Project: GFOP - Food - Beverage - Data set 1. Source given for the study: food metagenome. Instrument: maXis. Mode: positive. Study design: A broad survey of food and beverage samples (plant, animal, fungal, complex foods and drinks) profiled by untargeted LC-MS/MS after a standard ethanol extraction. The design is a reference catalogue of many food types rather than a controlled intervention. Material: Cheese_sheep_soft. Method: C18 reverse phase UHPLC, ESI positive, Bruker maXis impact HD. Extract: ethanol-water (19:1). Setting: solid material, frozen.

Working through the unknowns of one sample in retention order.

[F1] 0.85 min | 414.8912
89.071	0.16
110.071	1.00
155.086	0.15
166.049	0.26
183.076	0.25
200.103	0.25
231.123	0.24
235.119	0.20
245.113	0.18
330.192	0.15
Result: Low-mass fragments fit 155.086 C12H11+, 89.071 C3H9N2O+.

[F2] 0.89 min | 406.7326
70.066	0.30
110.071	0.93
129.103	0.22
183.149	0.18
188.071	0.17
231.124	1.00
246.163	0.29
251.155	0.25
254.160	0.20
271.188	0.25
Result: Low-mass fragments fit 129.103 C6H13N2O+.

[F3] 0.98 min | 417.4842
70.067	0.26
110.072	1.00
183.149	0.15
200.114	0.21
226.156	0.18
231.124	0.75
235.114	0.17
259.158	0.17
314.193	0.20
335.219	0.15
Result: No confident match or formula.
